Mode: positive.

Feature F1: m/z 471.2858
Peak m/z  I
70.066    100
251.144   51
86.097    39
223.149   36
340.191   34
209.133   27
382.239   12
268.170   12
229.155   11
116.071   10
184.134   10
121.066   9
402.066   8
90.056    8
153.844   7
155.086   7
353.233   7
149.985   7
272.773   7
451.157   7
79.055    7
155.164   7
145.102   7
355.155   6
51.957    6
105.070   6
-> Small ions: 155.086 C12H11+, 145.102 C11H13+, 121.066 C8H9O+, 116.071 C5H10NO2+, 105.070 C8H9+, 90.056 C3H8NO2+, 86.097 C5H12N+, 79.055 C6H7+. Retention 729 s.

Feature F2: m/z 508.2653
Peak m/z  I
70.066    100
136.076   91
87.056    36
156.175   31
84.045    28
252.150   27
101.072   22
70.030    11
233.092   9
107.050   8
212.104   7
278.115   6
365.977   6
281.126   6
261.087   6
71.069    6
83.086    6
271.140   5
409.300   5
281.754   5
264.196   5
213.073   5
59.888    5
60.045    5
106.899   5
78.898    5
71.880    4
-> Small ions: 156.175 C10H22N+, 136.076 C8H10NO+, 107.050 C7H7O+, 101.072 C4H9N2O+, 87.056 C3H7N2O+. Retention 731 s.

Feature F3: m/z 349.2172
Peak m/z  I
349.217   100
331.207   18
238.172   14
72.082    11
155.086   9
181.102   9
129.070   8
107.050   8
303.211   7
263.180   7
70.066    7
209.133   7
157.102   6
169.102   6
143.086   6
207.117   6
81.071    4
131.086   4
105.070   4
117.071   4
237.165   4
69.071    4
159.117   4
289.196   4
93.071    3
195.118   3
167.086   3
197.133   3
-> Precursor loses H2O to 331.207, CH2O2 to 303.211, C2H4O2 to 289.196. Small ions: 169.102 C13H13+, 159.117 C12H15+, 157.102 C12H13+, 155.086 C12H11+, 143.086 C11H11+, 131.086 C10H11+, 129.070 C10H9+, 117.071 C9H9+, 107.050 C7H7O+, 105.070 C8H9+, 93.071 C7H9+, 81.071 C6H9+. Retention 734 s.

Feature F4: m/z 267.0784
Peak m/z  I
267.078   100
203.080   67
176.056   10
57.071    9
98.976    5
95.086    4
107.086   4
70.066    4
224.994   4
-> Small ions: 107.086 C8H11+, 95.086 C7H11+. Retention 748 s.

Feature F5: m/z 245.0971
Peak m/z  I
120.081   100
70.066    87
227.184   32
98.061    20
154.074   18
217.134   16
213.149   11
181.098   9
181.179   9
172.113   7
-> Small ions: 172.113 C12H14N+, 120.081 C8H10N+, 98.061 C5H8NO+. Retention 749 s.

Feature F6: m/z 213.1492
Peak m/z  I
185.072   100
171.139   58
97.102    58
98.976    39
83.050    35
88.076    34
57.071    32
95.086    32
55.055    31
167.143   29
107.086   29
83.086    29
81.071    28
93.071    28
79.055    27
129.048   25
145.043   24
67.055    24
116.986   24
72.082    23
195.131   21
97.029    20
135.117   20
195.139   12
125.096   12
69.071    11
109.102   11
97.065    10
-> The ion is C12H21O3+. Retention 752 s.
Annotated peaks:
m/z 55.055 C4H7+
m/z 57.071 C4H9+
m/z 67.055 C5H7+
m/z 69.071 C5H9+
m/z 79.055 C6H7+
m/z 81.071 C6H9+
m/z 83.050 C5H7O+
m/z 83.086 C6H11+
m/z 93.071 C7H9+
m/z 95.086 C7H11+
m/z 97.029 C5H5O2+
m/z 97.065 C6H9O+
m/z 97.102 C7H13+
m/z 107.086 C8H11+
m/z 109.102 C8H13+
m/z 125.096 C8H13O+ (C4H8O2 lost)
m/z 135.117 C10H15+ (C2H6O3 lost)
m/z 167.143 C11H19O+ (CH2O2 lost)
m/z 171.139 C10H19O2+ (C2H2O lost)
m/z 195.139 C12H19O2+ (H2O lost)

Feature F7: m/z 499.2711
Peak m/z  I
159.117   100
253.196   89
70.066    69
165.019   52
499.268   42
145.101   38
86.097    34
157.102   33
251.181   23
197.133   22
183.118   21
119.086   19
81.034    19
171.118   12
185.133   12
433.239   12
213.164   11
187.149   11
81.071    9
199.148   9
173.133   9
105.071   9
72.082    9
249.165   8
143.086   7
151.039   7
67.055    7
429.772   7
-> Small ions: 173.133 C13H17+, 171.118 C13H15+, 159.117 C12H15+, 157.102 C12H13+, 145.101 C11H13+, 143.086 C11H11+, 119.086 C9H11+, 105.071 C8H9+, 81.034 C5H5O+. Retention 752 s.

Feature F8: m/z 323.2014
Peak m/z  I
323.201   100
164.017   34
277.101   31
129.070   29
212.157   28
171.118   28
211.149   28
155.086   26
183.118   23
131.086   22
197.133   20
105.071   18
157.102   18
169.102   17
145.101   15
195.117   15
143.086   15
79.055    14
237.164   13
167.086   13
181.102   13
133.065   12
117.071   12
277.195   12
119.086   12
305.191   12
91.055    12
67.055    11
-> The ion is C22H27O2+. Retention 757 s.
Annotated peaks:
m/z 67.055 C5H7+
m/z 79.055 C6H7+
m/z 91.055 C7H7+
m/z 105.071 C8H9+
m/z 117.071 C9H9+
m/z 119.086 C9H11+
m/z 129.070 C10H9+
m/z 131.086 C10H11+
m/z 133.065 C9H9O+
m/z 143.086 C11H11+
m/z 145.101 C11H13+
m/z 155.086 C12H11+
m/z 157.102 C12H13+
m/z 167.086 C13H11+
m/z 169.102 C13H13+
m/z 171.118 C13H15+
m/z 181.102 C14H13+
m/z 183.118 C14H15+
m/z 195.117 C15H15+
m/z 197.133 C15H17+
m/z 211.149 C16H19+
m/z 212.157 C16H20+•
m/z 237.164 C18H21+ (C4H6O2 lost)
m/z 277.195 C21H25+ (CH2O2 lost)
m/z 305.191 C22H25O+ (H2O lost)
m/z 323.201 precursor

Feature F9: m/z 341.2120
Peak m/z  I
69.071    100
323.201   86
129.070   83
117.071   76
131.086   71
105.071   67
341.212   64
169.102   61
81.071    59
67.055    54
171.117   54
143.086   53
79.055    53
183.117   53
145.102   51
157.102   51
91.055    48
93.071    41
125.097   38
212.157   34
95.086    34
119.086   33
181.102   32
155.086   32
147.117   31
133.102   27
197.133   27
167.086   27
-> Precursor loses H2O to 323.201. Small ions: 171.117 C13H15+, 169.102 C13H13+, 167.086 C13H11+, 157.102 C12H13+, 155.086 C12H11+, 147.117 C11H15+, 145.102 C11H13+, 143.086 C11H11+, 133.102 C10H13+, 131.086 C10H11+, 129.070 C10H9+, 125.097 C8H13O+, 119.086 C9H11+, 117.071 C9H9+, 105.071 C8H9+, 95.086 C7H11+, 93.071 C7H9+, 91.055 C7H7+. Retention 757 s.

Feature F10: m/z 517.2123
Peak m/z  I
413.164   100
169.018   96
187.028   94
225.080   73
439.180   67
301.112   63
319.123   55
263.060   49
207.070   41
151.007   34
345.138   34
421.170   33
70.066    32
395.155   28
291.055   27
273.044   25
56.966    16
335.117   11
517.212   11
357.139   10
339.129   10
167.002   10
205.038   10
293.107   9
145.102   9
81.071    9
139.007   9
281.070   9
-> Small ions: 145.102 C11H13+, 81.071 C6H9+. Retention 759 s.

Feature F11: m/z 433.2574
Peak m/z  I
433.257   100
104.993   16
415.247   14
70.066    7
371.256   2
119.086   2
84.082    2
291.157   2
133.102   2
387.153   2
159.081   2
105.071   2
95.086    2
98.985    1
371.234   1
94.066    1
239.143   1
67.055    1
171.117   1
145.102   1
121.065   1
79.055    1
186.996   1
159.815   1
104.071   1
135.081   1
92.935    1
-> Precursor loses H2O to 415.247. Small ions: 171.117 C13H15+, 159.081 C11H11O+, 145.102 C11H13+, 135.081 C9H11O+, 133.102 C10H13+, 121.065 C8H9O+, 119.086 C9H11+, 105.071 C8H9+, 104.071 C4H10NO2+, 95.086 C7H11+, 94.066 C6H8N+, 79.055 C6H7+. Retention 759 s.

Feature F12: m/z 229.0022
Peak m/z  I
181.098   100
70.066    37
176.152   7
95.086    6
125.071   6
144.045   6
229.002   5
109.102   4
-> No confident match or formula. Retention 762 s.

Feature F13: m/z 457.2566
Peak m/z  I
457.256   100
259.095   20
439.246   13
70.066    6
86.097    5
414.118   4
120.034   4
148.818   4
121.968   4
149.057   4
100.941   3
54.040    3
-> Precursor loses H2O to 439.246. Small ions: 86.097 C5H12N+, 70.066 C4H8N+. Retention 765 s.

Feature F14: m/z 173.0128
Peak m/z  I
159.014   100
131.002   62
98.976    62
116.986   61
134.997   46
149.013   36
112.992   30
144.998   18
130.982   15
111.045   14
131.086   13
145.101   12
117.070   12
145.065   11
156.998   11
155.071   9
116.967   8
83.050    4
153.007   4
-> Reads as calcium adduct ion (CaC5H9O4+). Retention 773 s.

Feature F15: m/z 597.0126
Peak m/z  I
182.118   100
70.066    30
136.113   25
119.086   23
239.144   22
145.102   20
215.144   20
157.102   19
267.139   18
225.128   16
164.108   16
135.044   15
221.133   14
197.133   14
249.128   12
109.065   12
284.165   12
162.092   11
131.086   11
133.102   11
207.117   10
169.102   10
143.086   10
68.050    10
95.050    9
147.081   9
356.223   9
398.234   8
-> Small ions: 169.102 C13H13+, 164.108 C10H14NO+, 157.102 C12H13+, 145.102 C11H13+, 143.086 C11H11+, 136.113 C9H14N+, 133.102 C10H13+, 131.086 C10H11+, 119.086 C9H11+, 109.065 C7H9O+, 95.050 C6H7O+. Retention 773 s.

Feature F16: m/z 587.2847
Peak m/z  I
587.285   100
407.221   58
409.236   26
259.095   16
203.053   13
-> Likely formula C30H44O10 ([M+Na]+, ion C30H44NaO10+). Retention 774 s.
Annotated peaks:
m/z 203.053 C6H12NaO6+
m/z 259.095 C13H16NaO4+
m/z 407.221 C24H32NaO4+
m/z 409.236 C24H34NaO4+
m/z 587.285 precursor
Chance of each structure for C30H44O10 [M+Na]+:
Macrolactin R, CC1CCCC=CC=CC(O)CC(O)CC=CC=CC(OC2OC(CO)C(O)C(O)C2O)CC=CC=CC(=O)O1 (49%)
Bamemacrolactin C, CC1CCC(O)C=CC=CCCC(O)CC=CC=CC(OC2OC(CO)C(O)C(O)C2O)CC=CC=CC(=O)O1 (8%)
not listed (43%)

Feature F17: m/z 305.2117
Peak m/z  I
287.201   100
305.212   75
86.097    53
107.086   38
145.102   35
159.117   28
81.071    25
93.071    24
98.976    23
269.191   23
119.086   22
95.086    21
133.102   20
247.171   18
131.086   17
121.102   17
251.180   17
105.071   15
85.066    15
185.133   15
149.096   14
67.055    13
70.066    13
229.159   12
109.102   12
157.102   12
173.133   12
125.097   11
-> Precursor loses H2O to 287.201, 2 H2O to 269.191, 3 H2O to 251.180. Small ions: 173.133 C13H17+, 159.117 C12H15+, 157.102 C12H13+, 149.096 C10H13O+, 145.102 C11H13+, 133.102 C10H13+, 131.086 C10H11+, 125.097 C8H13O+, 121.102 C9H13+, 119.086 C9H11+, 109.102 C8H13+, 107.086 C8H11+, 105.071 C8H9+, 95.086 C7H11+, 93.071 C7H9+, 86.097 C5H12N+, 85.066 C5H9O+. Retention 781 s.

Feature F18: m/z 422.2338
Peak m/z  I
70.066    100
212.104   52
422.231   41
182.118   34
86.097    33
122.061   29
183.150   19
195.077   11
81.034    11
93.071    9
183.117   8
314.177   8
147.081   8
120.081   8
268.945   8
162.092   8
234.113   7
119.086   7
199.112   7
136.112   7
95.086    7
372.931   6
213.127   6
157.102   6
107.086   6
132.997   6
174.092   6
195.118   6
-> Best ion formula, uncertain: C26H32NO4+. A better scan would help confirm this. Retention 781 s.
Annotated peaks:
m/z 70.066 C4H8N+
m/z 81.034 C5H5O+
m/z 86.097 C5H12N+
m/z 93.071 C7H9+
m/z 95.086 C7H11+
m/z 107.086 C8H11+
m/z 119.086 C9H11+
m/z 120.081 C8H10N+
m/z 122.061 C7H8NO+
m/z 136.112 C9H14N+
m/z 147.081 C10H11O+
m/z 157.102 C12H13+
m/z 162.092 C10H12NO+
m/z 174.092 C11H12NO+
m/z 182.118 C10H16NO2+
m/z 183.117 C14H15+
m/z 195.118 C15H15+
m/z 199.112 C14H15O+
m/z 234.113 C13H16NO3+
m/z 314.177 C19H24NO3+
m/z 422.231 precursor

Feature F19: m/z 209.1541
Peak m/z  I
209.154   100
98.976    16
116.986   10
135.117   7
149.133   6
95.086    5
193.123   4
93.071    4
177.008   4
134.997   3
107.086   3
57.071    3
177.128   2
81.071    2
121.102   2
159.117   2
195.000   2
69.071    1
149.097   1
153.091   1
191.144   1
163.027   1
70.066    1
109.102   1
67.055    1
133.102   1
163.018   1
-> The ion is C13H21O2+. Retention 782 s.
Annotated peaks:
m/z 57.071 C4H9+
m/z 67.055 C5H7+
m/z 69.071 C5H9+
m/z 81.071 C6H9+
m/z 93.071 C7H9+
m/z 95.086 C7H11+
m/z 107.086 C8H11+
m/z 109.102 C8H13+
m/z 121.102 C9H13+ (C4H8O2 lost)
m/z 133.102 C10H13+ (C3H8O2 lost)
m/z 135.117 C10H15+ (C3H6O2 lost)
m/z 149.097 C10H13O+ (C3H8O lost)
m/z 149.133 C11H17+ (C2H4O2 lost)
m/z 153.091 C9H13O2+ (C4H8 lost)
m/z 159.117 C12H15+ (CH6O2 lost)
m/z 177.128 C12H17O+ (CH4O lost)
m/z 191.144 C13H19O+ (H2O lost)
m/z 193.123 C12H17O2+ (CH4 lost)
m/z 209.154 precursor

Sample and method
Source: Bacillus amyloliquefaciens
Mass spectrometer: Q Exactive
Preparation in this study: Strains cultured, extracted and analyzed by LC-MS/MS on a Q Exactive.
Strain: GZYCT-4
Study: Tiny Earth JGI strains Batch 1
MassIVE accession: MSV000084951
